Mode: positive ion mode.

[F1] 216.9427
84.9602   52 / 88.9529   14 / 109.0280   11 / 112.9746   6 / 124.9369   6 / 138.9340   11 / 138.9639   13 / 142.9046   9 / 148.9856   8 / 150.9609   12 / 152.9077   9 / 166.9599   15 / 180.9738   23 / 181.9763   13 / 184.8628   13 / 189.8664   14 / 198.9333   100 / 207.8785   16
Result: Likely inorganic or metal-containing ion. Retention time: 26 s.

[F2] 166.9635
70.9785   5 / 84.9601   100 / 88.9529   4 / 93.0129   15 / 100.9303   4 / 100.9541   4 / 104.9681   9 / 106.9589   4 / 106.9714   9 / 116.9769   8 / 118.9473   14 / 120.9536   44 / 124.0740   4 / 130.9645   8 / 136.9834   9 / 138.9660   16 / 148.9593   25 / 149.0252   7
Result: Likely inorganic or metal-containing ion. Retention time: 29 s.

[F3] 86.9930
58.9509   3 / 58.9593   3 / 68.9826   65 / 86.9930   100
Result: Likely inorganic or metal-containing ion. Retention time: 35 s.

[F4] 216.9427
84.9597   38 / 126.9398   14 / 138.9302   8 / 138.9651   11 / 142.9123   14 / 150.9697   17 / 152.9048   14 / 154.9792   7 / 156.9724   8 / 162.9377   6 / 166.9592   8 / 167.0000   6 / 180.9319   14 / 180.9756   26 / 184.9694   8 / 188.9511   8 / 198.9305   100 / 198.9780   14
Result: Likely inorganic or metal-containing ion. Retention time: 57 s.

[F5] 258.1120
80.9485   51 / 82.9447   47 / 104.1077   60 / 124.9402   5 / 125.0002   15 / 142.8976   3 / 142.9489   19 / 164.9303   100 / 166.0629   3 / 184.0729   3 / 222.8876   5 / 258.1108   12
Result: Likely inorganic or metal-containing ion. Retention time: 78 s.

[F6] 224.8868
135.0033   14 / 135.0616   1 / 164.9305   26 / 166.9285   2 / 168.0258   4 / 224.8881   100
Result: Likely inorganic or metal-containing ion. A better scan would help confirm this. Retention time: 80 s.

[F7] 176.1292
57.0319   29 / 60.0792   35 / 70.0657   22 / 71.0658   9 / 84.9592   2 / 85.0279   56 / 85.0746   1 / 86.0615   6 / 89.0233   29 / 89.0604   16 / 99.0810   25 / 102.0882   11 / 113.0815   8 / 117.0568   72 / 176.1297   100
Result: Composition C8H18NO3+; not identified further. A better scan would help confirm this. Retention time: 88 s.

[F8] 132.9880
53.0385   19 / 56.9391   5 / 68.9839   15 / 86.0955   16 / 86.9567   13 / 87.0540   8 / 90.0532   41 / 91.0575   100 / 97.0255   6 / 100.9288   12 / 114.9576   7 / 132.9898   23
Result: Not annotated. Retention time: 92 s.

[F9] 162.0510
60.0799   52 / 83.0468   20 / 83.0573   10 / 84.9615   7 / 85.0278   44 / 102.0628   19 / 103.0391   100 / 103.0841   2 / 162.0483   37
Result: Not annotated. Retention time: 102 s.

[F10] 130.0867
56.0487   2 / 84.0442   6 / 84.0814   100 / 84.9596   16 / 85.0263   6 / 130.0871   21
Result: Tentatively Pipecolic acid, O=C(O)C1CCCCN1 (C6H11NO2, [M+H]+). Class: Carboxylic acids and derivatives. Retention time: 104 s.
Peaks: 130.0871 C6H12NO2+ (precursor); 84.0814 C5H10N+ (loss of CH2O2); 84.0442 C4H6NO+ (loss of C2H6O)
Structure candidates for C6H11NO2 [M+H]+, most likely first: Pipecolic acid, O=C(O)C1CCCCN1: 0.67; other: 0.33

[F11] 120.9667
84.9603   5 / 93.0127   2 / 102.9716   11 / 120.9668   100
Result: Likely inorganic or metal-containing ion. Retention time: 110 s.

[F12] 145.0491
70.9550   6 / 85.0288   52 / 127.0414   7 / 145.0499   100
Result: Tentative composition C6H9O4+. Retention time: 111 s.
Peaks: 145.0499 C6H9O4+ (precursor); 85.0288 C4H5O2+ (loss of C2H4O2)

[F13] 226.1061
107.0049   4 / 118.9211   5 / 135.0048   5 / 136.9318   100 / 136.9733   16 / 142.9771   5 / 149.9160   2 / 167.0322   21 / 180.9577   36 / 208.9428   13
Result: Composition C9H17NNaO4+; not identified further. Another ion of the same compound would help confirm this. Some main peaks are unassigned, so the spectrum may be mixed. Retention time: 112 s.

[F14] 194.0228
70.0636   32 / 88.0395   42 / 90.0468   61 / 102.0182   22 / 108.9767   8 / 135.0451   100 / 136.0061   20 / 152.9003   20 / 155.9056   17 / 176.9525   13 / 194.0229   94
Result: Not annotated. Retention time: 119 s.

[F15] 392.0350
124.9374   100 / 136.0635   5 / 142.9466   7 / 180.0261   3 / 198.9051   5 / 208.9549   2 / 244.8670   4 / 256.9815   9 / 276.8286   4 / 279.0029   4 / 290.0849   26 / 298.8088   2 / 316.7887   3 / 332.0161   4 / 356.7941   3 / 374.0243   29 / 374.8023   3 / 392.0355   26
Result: Neutral losses: H2O to 374.0243. Retention time: 125 s.

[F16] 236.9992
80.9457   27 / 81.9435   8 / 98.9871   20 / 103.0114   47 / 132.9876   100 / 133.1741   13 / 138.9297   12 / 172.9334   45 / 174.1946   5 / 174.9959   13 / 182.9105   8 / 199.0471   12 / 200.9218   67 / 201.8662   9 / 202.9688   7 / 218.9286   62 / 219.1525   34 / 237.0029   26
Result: Likely inorganic or metal-containing ion. A better scan would help confirm this. Retention time: 133 s.

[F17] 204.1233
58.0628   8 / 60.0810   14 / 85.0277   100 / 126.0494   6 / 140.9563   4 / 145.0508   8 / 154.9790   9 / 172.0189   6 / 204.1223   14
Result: Tentative formulas, best first: C9H18NO4+ (score 0.76, explains 49%). Under C9H18NO4+: main product ions: 145.0508 C6H9O4+, 85.0277 C4H5O2+, 60.0810 C3H10N+. Retention time: 140 s.

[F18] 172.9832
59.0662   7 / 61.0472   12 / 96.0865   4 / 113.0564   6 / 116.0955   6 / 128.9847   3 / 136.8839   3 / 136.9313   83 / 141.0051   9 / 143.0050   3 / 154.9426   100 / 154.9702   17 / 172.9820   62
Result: Likely inorganic or metal-containing ion. Retention time: 154 s.

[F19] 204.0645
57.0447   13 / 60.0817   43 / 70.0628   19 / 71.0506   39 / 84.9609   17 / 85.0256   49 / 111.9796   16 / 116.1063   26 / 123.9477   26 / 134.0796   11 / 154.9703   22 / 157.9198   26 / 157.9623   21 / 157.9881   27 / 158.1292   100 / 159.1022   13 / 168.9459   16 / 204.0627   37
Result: Composition C9H11NNaO3+; not identified further. Another ion of the same compound would help confirm this. Some main peaks are unassigned, so the spectrum may be mixed. Retention time: 169 s.

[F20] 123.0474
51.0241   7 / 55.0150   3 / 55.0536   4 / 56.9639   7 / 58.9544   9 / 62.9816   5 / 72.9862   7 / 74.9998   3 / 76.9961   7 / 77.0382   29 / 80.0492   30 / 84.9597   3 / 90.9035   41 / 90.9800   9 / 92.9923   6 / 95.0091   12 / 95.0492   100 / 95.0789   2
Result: Unassigned. Retention time: 169 s.

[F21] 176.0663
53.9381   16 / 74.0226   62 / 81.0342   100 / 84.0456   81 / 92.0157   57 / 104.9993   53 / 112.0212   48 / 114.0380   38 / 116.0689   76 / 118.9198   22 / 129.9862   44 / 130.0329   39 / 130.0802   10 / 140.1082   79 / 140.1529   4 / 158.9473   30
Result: Unknown. Retention time: 175 s.

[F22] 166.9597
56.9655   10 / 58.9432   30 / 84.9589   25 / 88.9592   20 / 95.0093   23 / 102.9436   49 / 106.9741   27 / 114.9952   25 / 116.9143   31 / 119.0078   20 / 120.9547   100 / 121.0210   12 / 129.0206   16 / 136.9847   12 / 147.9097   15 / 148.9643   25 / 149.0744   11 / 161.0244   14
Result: Neutral losses: CH2O2 to 120.9547, CH2O2 + H2O to 102.9436. Retention time: 179 s.

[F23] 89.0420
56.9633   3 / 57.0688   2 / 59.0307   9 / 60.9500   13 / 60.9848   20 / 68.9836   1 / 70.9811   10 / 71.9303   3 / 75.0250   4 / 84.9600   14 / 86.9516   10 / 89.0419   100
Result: Tentative composition C4H9S+. Retention time: 190 s.

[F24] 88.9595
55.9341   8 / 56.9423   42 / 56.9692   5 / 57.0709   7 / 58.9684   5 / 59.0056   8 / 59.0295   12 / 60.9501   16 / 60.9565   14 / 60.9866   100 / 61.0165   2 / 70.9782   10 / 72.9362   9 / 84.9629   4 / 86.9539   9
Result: Likely inorganic or metal-containing ion. Retention time: 200 s.

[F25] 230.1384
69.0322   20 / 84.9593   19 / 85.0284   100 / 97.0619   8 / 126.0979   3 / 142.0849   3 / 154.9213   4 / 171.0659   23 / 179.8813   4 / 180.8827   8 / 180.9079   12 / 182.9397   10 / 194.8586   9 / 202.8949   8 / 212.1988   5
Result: Composition C11H20NO4+; not identified further. A better scan would help confirm this. Retention time: 203 s.
Peaks: 171.0659 C8H11O4+ (loss of C3H9N); 85.0284 C4H5O2+

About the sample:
Organism or sample type: Mus musculus
Mass spectrometer: 6545 Q-TOF LC/MS
Treatment: untreated control
Health: healthy
Extract: chloroform-methanol-water (1:3:1)
Latitude and longitude as deposited: 40.00 N, 83.02 W
Material: bronchoalveolar lavage fluid
Project: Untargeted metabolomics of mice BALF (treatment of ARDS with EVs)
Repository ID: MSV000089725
